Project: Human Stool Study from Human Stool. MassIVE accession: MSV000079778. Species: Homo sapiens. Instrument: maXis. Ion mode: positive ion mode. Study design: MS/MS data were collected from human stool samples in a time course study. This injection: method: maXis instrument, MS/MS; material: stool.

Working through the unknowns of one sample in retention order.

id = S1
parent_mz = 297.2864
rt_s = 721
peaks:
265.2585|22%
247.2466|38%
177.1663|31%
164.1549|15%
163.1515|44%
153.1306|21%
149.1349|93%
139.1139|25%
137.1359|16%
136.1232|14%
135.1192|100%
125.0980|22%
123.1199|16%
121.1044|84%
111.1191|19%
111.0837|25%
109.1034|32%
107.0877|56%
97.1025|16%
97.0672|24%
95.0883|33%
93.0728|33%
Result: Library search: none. Formula: undetermined. Mass differences fit CH4O to 265.2585. By mass alone: 97.1025 C7H13+.

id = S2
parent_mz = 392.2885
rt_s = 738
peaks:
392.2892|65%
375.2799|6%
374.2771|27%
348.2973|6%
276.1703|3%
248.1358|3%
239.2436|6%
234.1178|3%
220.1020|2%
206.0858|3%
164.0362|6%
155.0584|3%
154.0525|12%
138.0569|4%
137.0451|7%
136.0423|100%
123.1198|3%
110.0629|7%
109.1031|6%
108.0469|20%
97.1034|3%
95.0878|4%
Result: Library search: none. Formula: undetermined. Mass differences fit H2O to 374.2771. By mass alone: 109.1031 C8H13+.

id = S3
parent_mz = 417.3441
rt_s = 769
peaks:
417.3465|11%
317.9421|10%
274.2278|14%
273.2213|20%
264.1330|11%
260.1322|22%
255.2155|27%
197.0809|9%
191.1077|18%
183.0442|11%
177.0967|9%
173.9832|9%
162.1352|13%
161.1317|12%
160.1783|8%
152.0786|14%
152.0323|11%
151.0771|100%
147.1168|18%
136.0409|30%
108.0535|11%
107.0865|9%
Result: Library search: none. Formula: undetermined. By mass alone: 107.0865 C8H11+.

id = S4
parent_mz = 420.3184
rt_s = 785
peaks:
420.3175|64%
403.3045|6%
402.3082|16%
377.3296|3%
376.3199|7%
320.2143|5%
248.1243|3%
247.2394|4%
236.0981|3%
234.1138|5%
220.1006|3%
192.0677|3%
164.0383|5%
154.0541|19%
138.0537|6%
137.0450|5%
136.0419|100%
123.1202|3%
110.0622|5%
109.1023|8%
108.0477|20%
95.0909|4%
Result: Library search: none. Formula: undetermined. Mass differences fit H2O to 402.3082. By mass alone: 109.1023 C8H13+.

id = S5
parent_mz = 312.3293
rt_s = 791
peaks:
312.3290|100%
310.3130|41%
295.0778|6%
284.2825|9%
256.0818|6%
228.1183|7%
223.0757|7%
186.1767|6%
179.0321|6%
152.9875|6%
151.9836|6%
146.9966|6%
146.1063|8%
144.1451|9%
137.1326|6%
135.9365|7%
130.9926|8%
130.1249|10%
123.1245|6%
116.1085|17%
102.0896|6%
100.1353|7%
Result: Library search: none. Tentative formulas, best first: C20H42NO+ 0.11.

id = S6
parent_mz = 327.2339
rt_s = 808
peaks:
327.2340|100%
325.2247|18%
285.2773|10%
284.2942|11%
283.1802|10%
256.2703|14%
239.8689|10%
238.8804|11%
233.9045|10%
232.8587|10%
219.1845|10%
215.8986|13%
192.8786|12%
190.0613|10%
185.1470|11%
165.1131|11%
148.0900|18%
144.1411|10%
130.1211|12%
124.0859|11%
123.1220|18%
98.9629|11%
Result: Best ion formula, uncertain: C22H31O2+. This spectrum alone may not be enough to confirm it. Some main peaks are unassigned, so the spectrum may be mixed.

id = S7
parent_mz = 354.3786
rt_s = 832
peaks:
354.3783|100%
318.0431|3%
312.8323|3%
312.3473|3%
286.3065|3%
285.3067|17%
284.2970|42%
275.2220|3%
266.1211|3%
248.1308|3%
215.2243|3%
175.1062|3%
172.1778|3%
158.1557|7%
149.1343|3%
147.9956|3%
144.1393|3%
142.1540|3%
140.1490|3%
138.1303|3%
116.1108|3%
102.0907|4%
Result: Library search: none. Formula: undetermined. By mass alone: 149.1343 C11H17+.

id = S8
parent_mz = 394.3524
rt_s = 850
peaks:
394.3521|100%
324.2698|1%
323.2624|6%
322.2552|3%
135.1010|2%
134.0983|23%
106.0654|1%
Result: Best ion formula, uncertain: C21H48NO5+. This spectrum alone may not be enough to confirm it.

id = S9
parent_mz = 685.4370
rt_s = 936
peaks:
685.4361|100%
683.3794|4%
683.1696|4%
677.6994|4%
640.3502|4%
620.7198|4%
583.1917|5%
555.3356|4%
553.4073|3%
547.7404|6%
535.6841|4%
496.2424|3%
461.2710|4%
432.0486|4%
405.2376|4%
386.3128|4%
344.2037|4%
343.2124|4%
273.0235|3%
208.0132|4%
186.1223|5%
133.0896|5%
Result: Composition C42H63NaO4P+; not identified further. Another ion of the same compound would help confirm this.

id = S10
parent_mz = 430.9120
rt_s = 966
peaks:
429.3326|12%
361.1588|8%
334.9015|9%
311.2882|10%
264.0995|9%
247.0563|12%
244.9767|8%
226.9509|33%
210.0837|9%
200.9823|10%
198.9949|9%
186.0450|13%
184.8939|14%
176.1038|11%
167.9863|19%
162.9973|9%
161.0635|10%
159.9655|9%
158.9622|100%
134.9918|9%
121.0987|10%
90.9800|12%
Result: Likely inorganic or metal-containing ion. This scan alone may not settle the call.

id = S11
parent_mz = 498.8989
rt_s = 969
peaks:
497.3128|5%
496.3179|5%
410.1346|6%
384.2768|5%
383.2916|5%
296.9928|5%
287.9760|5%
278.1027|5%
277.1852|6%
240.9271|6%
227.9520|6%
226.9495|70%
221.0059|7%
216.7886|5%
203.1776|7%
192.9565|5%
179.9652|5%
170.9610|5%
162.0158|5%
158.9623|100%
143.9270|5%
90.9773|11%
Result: Likely inorganic or metal-containing ion. This scan alone may not settle the call.

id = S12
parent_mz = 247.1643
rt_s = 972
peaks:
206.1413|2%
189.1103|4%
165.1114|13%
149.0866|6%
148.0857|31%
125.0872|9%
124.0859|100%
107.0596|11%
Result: Fragments: 148.0857 C8H10N3+, 124.0859 C6H10N3+. Best ion formula, uncertain: C12H19N6+.

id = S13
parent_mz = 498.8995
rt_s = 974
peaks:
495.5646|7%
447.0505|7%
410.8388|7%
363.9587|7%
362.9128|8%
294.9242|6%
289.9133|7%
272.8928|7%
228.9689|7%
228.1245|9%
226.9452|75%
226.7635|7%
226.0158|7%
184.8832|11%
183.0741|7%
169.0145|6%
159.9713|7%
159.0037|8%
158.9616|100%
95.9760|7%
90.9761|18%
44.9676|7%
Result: Likely inorganic or metal-containing ion. This scan alone may not settle the call.

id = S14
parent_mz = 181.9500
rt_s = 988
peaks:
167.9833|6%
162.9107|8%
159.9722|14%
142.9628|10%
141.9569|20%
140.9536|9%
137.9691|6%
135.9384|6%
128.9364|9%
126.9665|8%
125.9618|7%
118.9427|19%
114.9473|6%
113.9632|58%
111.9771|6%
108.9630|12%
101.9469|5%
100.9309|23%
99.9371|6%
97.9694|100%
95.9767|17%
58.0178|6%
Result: Likely inorganic or metal-containing ion.

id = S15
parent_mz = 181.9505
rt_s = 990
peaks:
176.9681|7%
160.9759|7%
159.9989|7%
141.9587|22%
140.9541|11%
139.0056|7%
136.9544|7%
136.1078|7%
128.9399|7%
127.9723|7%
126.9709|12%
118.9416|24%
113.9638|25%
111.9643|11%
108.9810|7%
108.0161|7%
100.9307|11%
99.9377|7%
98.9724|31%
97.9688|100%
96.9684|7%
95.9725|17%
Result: Likely inorganic or metal-containing ion.

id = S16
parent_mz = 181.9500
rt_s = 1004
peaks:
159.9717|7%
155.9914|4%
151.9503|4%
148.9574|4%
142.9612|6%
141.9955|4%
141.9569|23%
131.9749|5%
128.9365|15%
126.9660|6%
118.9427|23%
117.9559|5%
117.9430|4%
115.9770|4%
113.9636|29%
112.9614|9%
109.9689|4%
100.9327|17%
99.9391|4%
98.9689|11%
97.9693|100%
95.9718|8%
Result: Likely inorganic or metal-containing ion.

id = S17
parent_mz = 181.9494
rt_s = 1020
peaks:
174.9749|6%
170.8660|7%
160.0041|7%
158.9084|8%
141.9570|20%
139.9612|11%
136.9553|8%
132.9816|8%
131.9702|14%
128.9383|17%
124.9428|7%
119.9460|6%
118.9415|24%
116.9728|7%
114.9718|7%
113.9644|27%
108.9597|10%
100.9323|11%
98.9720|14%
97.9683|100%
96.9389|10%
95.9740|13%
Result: Likely inorganic or metal-containing ion.
